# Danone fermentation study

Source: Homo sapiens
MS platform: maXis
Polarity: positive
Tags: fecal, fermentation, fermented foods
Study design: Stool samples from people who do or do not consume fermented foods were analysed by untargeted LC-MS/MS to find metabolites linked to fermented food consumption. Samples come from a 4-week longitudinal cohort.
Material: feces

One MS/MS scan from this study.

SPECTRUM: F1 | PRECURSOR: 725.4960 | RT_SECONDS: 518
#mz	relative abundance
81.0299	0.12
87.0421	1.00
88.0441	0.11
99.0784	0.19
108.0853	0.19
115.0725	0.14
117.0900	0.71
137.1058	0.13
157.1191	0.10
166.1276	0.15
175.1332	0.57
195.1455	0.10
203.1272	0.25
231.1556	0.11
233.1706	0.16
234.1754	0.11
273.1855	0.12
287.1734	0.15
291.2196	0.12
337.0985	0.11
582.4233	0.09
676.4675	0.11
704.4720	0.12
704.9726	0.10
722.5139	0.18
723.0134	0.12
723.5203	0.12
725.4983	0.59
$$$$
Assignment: Tentative composition C39H74KO9+. This ion alone may not settle the call. Some main peaks are unassigned, so the spectrum may be mixed.
